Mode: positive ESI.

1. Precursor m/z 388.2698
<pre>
mz: 59.0495 relInt: 27 label: C3H7O+
mz: 81.0700 relInt: 10 label: C6H9+
mz: 83.0492 relInt: 54 label: C5H7O+
mz: 91.0543 relInt: 7 label: C7H7+
mz: 93.0700 relInt: 22 label: C7H9+
mz: 101.0600 relInt: 6 label: C5H9O2+
mz: 105.0336 relInt: 76 label: C7H5O+
mz: 111.0804 relInt: 6 label: C7H11O+
mz: 125.0963 relInt: 8 label: C8H13O+
mz: 135.0445 relInt: 17 label: C8H7O2+
mz: 149.0598 relInt: 83 label: C9H9O2+
mz: 150.0635 relInt: 13
mz: 161.0596 relInt: 53 label: C10H9O2+
mz: 163.0753 relInt: 100 label: C10H11O2+
mz: 164.0792 relInt: 8
mz: 193.0866 relInt: 10 label: C11H13O3+ (C9H25NO3 lost)
mz: 205.0864 relInt: 7 label: C12H13O3+ (C8H25NO3 lost)
mz: 315.8161 relInt: 6
</pre>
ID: Likely formula C20H34O6 ([M+NH4]+, ion C20H38NO6+). A better scan would help confirm this. Estimated probability 0.70. Eluted at 5.0 min.

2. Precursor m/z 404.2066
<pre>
mz: 57.0703 relInt: 36 label: C4H9+
mz: 67.0545 relInt: 16 label: C5H7+
mz: 81.0701 relInt: 27 label: C6H9+
mz: 93.0699 relInt: 21 label: C7H9+
mz: 95.0855 relInt: 23 label: C7H11+
mz: 105.0336 relInt: 29 label: C7H5O+
mz: 109.1012 relInt: 24 label: C8H13+
mz: 121.1014 relInt: 21 label: C9H13+
mz: 123.0805 relInt: 42 label: C8H11O+
mz: 125.0964 relInt: 18 label: C8H13O+
mz: 133.1016 relInt: 19 label: C10H13+
mz: 149.0596 relInt: 65 label: C9H9O2+
mz: 149.1327 relInt: 33 label: C11H17+
mz: 163.0753 relInt: 48 label: C10H11O2+
mz: 189.1640 relInt: 51 label: C14H21+
mz: 201.1488 relInt: 100 label: C11H21O3+
mz: 245.1381 relInt: 19 label: C12H21O5+ (C10H9NO lost)
mz: 369.2273 relInt: 42
</pre>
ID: Likely formula C22H26O6 ([M+NH4]+, ion C22H30NO6+). Estimated probability 0.90. Eluted at 5.0 min.

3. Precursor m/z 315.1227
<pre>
mz: 105.0335 relInt: 20 label: C7H5O+
mz: 149.0598 relInt: 100 label: C9H9O2+ (C9H10O3 lost)
mz: 150.0630 relInt: 10
</pre>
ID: [M+H]+ of C18H18O5; best candidate, uncertain: Diethylene glycol dibenzoate, O=C(OCCOCCOC(=O)c1ccccc1)c1ccccc1. Estimated probability 0.56. Eluted at 5.0 min.
Structure candidates for C18H18O5 [M+H]+, most likely first: Diethylene glycol dibenzoate, O=C(OCCOCCOC(=O)c1ccccc1)c1ccccc1 (56%); not listed (44%)

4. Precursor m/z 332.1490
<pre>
mz: 105.0335 relInt: 10 label: C7H5O+
mz: 149.0597 relInt: 100 label: C9H9O2+ (C9H13NO3 lost)
mz: 150.0629 relInt: 11
</pre>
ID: [M+NH4]+ of C18H18O5; probably Diethylene glycol dibenzoate, O=C(OCCOCCOC(=O)c1ccccc1)c1ccccc1 or a near isomer. Class: Benzene and substituted derivatives. Estimated probability 0.89. Eluted at 5.0 min.
Structure candidates for C18H18O5 [M+NH4]+, most likely first: Diethylene glycol dibenzoate, O=C(OCCOCCOC(=O)c1ccccc1)c1ccccc1 (49%); not listed (51%)

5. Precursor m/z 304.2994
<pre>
mz: 58.0656 relInt: 19 label: C3H8N+
mz: 90.9766 relInt: 3
mz: 91.0542 relInt: 51 label: C7H7+
mz: 92.0575 relInt: 4
mz: 105.0335 relInt: 2
mz: 150.9843 relInt: 3
mz: 212.2374 relInt: 25 label: C14H30N+ (C7H8 lost)
mz: 212.9847 relInt: 1
mz: 213.2408 relInt: 4
mz: 239.0003 relInt: 1
mz: 265.0154 relInt: 3
mz: 283.0257 relInt: 2
mz: 304.2997 relInt: 100 label: precursor
</pre>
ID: Best ion formula, uncertain: C21H38N+. The call may need more than this one scan. Estimated probability 0.67. Eluted at 5.0 min.
Structure candidates for C21H38N [M]+, most likely first: Benzododecinium, CCCCCCCCCCCC[N+](C)(C)Cc1ccccc1 (54%); not listed (46%)

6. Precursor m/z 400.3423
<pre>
mz: 69.0702 relInt: 10 label: C5H9+
mz: 81.0701 relInt: 7 label: C6H9+
mz: 83.0856 relInt: 11 label: C6H11+
mz: 86.9087 relInt: 13
mz: 88.0757 relInt: 25 label: C4H10NO+
mz: 93.0698 relInt: 5 label: C7H9+
mz: 95.0855 relInt: 8 label: C7H11+
mz: 99.0441 relInt: 5 label: C5H7O2+
mz: 105.0334 relInt: 14 label: C7H5O+
mz: 149.0596 relInt: 22 label: C9H9O2+
mz: 150.0632 relInt: 11
mz: 175.0756 relInt: 12
mz: 197.0125 relInt: 11
mz: 198.0161 relInt: 9
mz: 209.1539 relInt: 5 label: C13H21O2+ (C10H25NO2 lost)
mz: 281.2474 relInt: 100 label: C18H33O2+ (C5H13NO2 lost)
mz: 282.2514 relInt: 17
mz: 400.3423 relInt: 28 label: precursor
</pre>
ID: Best ion formula, uncertain: C23H46NO4+. Estimated probability 0.87. Eluted at 5.0 min.

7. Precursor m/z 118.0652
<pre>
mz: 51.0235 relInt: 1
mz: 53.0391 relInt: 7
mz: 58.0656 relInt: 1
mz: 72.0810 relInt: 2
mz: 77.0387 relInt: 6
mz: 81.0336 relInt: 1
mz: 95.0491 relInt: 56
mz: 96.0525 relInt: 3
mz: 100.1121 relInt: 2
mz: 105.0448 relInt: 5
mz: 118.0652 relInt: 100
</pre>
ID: Best ion formula, uncertain: C8H8N+. Eluted at 5.0 min.

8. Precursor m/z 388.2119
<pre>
mz: 57.0704 relInt: 3
mz: 59.0496 relInt: 6 label: C3H7O+
mz: 74.0603 relInt: 3
mz: 74.0967 relInt: 100
mz: 75.1001 relInt: 4
mz: 91.0541 relInt: 2
mz: 93.0700 relInt: 8 label: C7H9+
mz: 97.1014 relInt: 2
mz: 105.0335 relInt: 11 label: C7H5O+
mz: 149.0599 relInt: 20 label: C9H9O2+
mz: 163.0755 relInt: 7 label: C10H11O2+
mz: 193.0859 relInt: 3
mz: 205.0868 relInt: 3
mz: 227.1274 relInt: 2
mz: 255.2317 relInt: 16
mz: 256.2350 relInt: 3
mz: 269.2472 relInt: 9
</pre>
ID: Best ion formula, uncertain: C22H30NO5+. The call may need more than this one scan. Estimated probability 0.76. Eluted at 5.1 min.

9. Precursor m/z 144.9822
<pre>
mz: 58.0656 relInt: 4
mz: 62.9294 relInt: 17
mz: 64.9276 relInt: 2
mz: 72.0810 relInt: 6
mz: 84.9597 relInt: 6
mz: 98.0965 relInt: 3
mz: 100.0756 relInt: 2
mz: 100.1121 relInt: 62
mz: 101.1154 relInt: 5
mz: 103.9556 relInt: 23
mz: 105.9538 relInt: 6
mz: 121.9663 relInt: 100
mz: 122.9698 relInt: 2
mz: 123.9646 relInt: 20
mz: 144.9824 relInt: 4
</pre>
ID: Reads as inorganic or metal-containing ion. A better scan would help confirm this. Estimated probability 0.78. Eluted at 5.1 min.

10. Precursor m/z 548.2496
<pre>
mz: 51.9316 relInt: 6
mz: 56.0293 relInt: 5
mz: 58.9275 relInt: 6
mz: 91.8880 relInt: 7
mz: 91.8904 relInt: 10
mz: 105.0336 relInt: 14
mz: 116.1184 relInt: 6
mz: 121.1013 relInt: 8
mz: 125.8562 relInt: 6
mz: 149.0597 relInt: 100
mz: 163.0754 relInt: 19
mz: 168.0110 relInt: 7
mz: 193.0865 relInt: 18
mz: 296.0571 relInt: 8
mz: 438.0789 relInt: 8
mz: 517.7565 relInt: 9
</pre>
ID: Low-mass fragments fit 121.1013 C9H13+, 116.1184 C5H14N3+. Eluted at 5.1 min.

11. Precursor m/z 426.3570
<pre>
mz: 55.0547 relInt: 15 label: C4H7+
mz: 57.0703 relInt: 16 label: C4H9+
mz: 67.0545 relInt: 29 label: C5H7+
mz: 69.0701 relInt: 18 label: C5H9+
mz: 71.0859 relInt: 12 label: C5H11+
mz: 81.0700 relInt: 52 label: C6H9+
mz: 83.0856 relInt: 12 label: C6H11+
mz: 89.0597 relInt: 19
mz: 93.0699 relInt: 15 label: C7H9+
mz: 95.0855 relInt: 49 label: C7H11+
mz: 105.0337 relInt: 9 label: C7H5O+
mz: 109.1012 relInt: 18 label: C8H13+
mz: 133.0863 relInt: 12
mz: 163.0753 relInt: 13 label: C10H11O2+
mz: 275.0889 relInt: 34
mz: 307.2630 relInt: 100 label: C20H35O2+ (C5H13NO2 lost)
mz: 308.2664 relInt: 21
mz: 426.3580 relInt: 50 label: precursor
</pre>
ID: Best ion formula, uncertain: C25H48NO4+. Estimated probability 0.77. Eluted at 5.1 min.

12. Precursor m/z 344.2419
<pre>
mz: 57.0703 relInt: 5 label: C4H9+
mz: 71.0858 relInt: 8 label: C5H11+
mz: 81.0700 relInt: 8 label: C6H9+
mz: 90.9766 relInt: 7
mz: 93.0698 relInt: 7 label: C7H9+
mz: 95.0856 relInt: 10 label: C7H11+
mz: 97.1013 relInt: 6 label: C7H13+
mz: 105.0335 relInt: 21 label: C7H5O+
mz: 109.1013 relInt: 11 label: C8H13+
mz: 135.1170 relInt: 5 label: C10H15+
mz: 149.0597 relInt: 100 label: C9H9O2+ (C9H25NO3 lost)
mz: 163.0751 relInt: 9 label: C10H11O2+ (C8H23NO3 lost)
mz: 165.0908 relInt: 6 label: C10H13O2+ (C8H21NO3 lost)
mz: 191.1796 relInt: 7 label: C14H23+ (C4H11NO5 lost)
mz: 193.1227 relInt: 69
mz: 194.1259 relInt: 10
mz: 291.1954 relInt: 23 label: C18H27O3+ (2 H2O + NH3 lost)
mz: 292.1987 relInt: 9
</pre>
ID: Best ion formula, uncertain: C18H34NO5+. Estimated probability 0.63. Eluted at 5.1 min.

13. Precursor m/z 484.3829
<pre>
mz: 57.0703 relInt: 36 label: C4H9+
mz: 71.0858 relInt: 46 label: C5H11+
mz: 73.0650 relInt: 8 label: C4H9O+
mz: 83.0857 relInt: 11 label: C6H11+
mz: 85.1012 relInt: 49 label: C6H13+
mz: 89.0597 relInt: 100 label: C4H9O2+
mz: 99.8839 relInt: 6
mz: 105.0336 relInt: 25 label: C7H5O+
mz: 133.0862 relInt: 61 label: C6H13O3+
mz: 141.1641 relInt: 8 label: C10H21+
mz: 149.0595 relInt: 21 label: C9H9O2+
mz: 163.0750 relInt: 7 label: C10H11O2+
mz: 177.1116 relInt: 10 label: C8H17O4+
mz: 193.8830 relInt: 5
mz: 273.2424 relInt: 7
mz: 319.1542 relInt: 16
mz: 327.2018 relInt: 10 label: C14H31O8+ (C10H23N lost)
mz: 467.3588 relInt: 7 label: C24H51O8+ (NH3 lost)
</pre>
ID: Tentatively CCCCCCCCCCOCCOCCOCCOCCOCCOCCOCCO or a related isomer (C24H50O8, [M+NH4]+). Class: Organooxygen compounds. Estimated probability 0.64. Eluted at 5.2 min.
Structure candidates for C24H50O8 [M+NH4]+, most likely first: CCCCCCCCCCOCCOCCOCCOCCOCCOCCOCCO (64%); not listed (36%)

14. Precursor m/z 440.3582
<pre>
mz: 57.0340 relInt: 6 label: C3H5O+
mz: 57.0704 relInt: 31 label: C4H9+
mz: 71.0858 relInt: 41 label: C5H11+
mz: 83.0856 relInt: 8 label: C6H11+
mz: 85.1012 relInt: 45 label: C6H13+
mz: 87.0441 relInt: 5 label: C4H7O2+
mz: 89.0597 relInt: 100 label: C4H9O2+
mz: 90.9766 relInt: 28
mz: 91.8893 relInt: 6
mz: 133.0860 relInt: 65 label: C6H13O3+
mz: 149.0600 relInt: 35 label: C9H9O2+
mz: 158.9642 relInt: 10
mz: 177.1124 relInt: 15 label: C8H17O4+
mz: 283.1748 relInt: 12 label: C12H27O7+ (C10H23N lost)
mz: 311.1263 relInt: 13
mz: 423.3310 relInt: 11 label: C22H47O7+ (NH3 lost)
mz: 424.3356 relInt: 6
mz: 436.0357 relInt: 5
</pre>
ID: Tentatively CCCCCCCCCCOCCOCCOCCOCCOCCOCCO or a related isomer (C22H46O7, [M+NH4]+). Class: Organooxygen compounds. Estimated probability 0.60. Eluted at 5.2 min.
Structure candidates for C22H46O7 [M+NH4]+, most likely first: CCCCCCCCCCOCCOCCOCCOCCOCCOCCO (60%); CC(C)CCCCCCCOCCOCCOCCOCCOCCOCCO (6%); not listed (34%)

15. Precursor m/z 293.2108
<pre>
mz: 57.0703 relInt: 10 label: C4H9+
mz: 71.0858 relInt: 9 label: C5H11+
mz: 80.9480 relInt: 14
mz: 90.9766 relInt: 100
mz: 91.0542 relInt: 11 label: C7H7+
mz: 95.0492 relInt: 49 label: C6H7O+ (C12H22O2 lost)
mz: 95.0855 relInt: 16 label: C7H11+ (C11H18O3 lost)
mz: 99.0802 relInt: 11 label: C6H11O+ (C12H18O2 lost)
mz: 149.0963 relInt: 21 label: C10H13O+ (C8H16O2 lost)
mz: 151.1119 relInt: 60 label: C10H15O+ (C8H14O2 lost)
mz: 158.9640 relInt: 44
mz: 163.1118 relInt: 14 label: C11H15O+ (C7H14O2 lost)
mz: 165.1277 relInt: 10 label: C11H17O+ (C7H12O2 lost)
mz: 223.1328 relInt: 18 label: C13H19O3+ (C5H10 lost)
mz: 226.9515 relInt: 10
mz: 275.2000 relInt: 12 label: C18H27O2+ (H2O lost)
mz: 277.2169 relInt: 12
mz: 293.2109 relInt: 81 label: precursor
</pre>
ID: The ion is C18H29O3+. A better scan would help confirm this. Estimated probability 0.98. Eluted at 5.2 min.

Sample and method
Sample origin: Homo sapiens
Mass spectrometer: Q Exactive
Study design: Pilot test of skin swab samples from people analysed by untargeted LC-MS/MS.
Preparation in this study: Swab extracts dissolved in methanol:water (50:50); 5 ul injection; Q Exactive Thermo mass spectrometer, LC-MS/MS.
This injection: material: skin swab; extract: methanol:water (50:50); method: Q Exactive, LC-MS/MS
Data set: CMI Loreal pilot swab samples test
